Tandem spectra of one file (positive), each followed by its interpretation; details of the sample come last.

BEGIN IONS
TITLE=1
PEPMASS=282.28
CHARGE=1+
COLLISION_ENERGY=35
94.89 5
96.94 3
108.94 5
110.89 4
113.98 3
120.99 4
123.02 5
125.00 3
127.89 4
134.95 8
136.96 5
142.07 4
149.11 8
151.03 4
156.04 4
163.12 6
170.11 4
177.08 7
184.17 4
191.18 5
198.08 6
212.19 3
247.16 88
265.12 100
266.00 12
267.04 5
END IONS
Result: Tentative composition C18H36NO+. The call may need more than this one scan. RT 99.6 min.

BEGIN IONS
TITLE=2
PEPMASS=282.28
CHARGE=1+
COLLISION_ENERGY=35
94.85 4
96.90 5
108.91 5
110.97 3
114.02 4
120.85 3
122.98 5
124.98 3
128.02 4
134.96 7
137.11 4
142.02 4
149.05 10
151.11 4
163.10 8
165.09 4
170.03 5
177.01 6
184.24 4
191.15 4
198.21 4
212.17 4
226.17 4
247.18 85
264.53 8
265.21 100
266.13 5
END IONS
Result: Tentative composition C18H36NO+. The call may need more than this one scan. RT 99.7 min.

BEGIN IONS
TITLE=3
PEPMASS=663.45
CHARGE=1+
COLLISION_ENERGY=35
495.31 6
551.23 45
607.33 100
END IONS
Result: Tentative composition C42H64O4P+. The call may need more than this one scan. RT 99.9 min.

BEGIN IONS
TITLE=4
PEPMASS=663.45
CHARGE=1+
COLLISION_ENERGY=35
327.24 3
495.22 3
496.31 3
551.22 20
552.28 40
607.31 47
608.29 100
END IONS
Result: Tentative composition C42H64O4P+. The call may need more than this one scan. RT 99.9 min.

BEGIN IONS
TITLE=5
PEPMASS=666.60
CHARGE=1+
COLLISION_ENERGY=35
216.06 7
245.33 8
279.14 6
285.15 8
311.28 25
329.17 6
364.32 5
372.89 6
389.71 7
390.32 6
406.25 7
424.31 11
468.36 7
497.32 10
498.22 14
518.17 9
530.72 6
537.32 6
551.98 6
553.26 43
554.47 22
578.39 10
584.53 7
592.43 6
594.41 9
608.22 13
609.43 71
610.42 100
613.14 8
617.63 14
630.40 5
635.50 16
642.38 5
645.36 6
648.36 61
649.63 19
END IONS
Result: Tentative composition C41H80NO5+. The call may need more than this one scan. RT 100.0 min.

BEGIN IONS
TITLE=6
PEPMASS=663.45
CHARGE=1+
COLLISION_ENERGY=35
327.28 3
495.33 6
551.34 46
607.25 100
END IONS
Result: Tentative composition C42H64O4P+. The call may need more than this one scan. RT 100.0 min.

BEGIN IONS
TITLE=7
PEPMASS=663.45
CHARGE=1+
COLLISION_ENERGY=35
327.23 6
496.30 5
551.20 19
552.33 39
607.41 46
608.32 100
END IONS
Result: Tentative composition C42H64O4P+. The call may need more than this one scan. RT 100.0 min.

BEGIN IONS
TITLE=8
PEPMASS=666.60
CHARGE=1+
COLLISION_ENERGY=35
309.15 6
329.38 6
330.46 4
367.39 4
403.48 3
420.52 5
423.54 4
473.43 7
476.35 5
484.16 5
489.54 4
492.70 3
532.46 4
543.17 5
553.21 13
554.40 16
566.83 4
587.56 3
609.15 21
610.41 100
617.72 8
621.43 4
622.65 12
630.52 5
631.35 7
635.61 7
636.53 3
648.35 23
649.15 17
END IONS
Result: Tentative composition C41H80NO5+. The call may need more than this one scan. RT 100.0 min.

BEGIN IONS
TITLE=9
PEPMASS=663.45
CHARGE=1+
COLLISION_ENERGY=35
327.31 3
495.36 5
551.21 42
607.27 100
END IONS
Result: Tentative composition C42H64O4P+. The call may need more than this one scan. RT 100.0 min.

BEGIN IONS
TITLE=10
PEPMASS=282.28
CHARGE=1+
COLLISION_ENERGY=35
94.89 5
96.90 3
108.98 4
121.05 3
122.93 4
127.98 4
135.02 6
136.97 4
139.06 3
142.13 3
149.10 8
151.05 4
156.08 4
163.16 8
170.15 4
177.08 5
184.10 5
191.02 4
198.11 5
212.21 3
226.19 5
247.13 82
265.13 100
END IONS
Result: Tentative composition C18H36NO+. The call may need more than this one scan. RT 100.0 min.

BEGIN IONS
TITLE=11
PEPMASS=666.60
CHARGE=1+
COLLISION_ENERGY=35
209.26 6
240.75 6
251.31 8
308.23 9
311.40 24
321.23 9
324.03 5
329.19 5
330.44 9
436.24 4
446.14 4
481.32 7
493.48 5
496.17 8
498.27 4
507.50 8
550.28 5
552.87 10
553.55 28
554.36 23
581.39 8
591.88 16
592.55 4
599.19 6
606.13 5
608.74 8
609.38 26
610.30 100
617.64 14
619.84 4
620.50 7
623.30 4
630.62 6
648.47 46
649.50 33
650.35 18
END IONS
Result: Tentative composition C41H80NO5+. The call may need more than this one scan. RT 100.1 min.

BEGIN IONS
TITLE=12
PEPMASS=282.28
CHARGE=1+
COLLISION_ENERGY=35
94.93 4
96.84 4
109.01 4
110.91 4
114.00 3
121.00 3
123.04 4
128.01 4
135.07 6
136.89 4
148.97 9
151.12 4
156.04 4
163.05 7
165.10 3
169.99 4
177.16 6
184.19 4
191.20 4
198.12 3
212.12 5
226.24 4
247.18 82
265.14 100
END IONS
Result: Tentative composition C18H36NO+. The call may need more than this one scan. RT 100.1 min.

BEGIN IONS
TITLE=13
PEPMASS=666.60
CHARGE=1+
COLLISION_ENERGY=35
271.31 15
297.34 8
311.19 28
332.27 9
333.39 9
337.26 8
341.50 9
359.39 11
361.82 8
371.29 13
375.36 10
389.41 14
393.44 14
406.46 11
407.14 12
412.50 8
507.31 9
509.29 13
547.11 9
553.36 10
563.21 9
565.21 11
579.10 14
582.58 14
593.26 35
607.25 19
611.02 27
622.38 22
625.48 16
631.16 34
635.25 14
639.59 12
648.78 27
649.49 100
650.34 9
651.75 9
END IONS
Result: Tentative composition C41H80NO5+. The call may need more than this one scan. RT 100.1 min.

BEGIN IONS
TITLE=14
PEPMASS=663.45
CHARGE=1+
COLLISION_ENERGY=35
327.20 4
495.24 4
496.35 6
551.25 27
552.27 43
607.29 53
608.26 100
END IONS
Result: Tentative composition C42H64O4P+. The call may need more than this one scan. RT 100.2 min.

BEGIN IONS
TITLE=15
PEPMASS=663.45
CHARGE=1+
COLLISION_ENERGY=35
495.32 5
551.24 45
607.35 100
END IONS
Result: Tentative composition C42H64O4P+. The call may need more than this one scan. RT 100.4 min.

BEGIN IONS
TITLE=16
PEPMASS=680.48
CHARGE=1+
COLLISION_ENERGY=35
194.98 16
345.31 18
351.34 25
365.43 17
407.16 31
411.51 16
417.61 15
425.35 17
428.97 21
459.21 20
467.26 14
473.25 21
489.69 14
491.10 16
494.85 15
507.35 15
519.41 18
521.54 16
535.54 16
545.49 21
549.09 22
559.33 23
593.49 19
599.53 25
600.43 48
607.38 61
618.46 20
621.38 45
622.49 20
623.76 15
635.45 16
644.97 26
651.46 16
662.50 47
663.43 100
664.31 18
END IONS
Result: Tentative composition C42H67NO4P+. The call may need more than this one scan. RT 100.4 min.

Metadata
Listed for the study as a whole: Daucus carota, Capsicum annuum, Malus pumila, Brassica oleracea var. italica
Instrument: LTQ-FT (Thermo Fisher Scientific)
Run details: tissue: root; organism: Daucus carota; isolate: KDRI2022_SE62_KP003
Title: LC-MS analysis of 15 vegetables and fruits
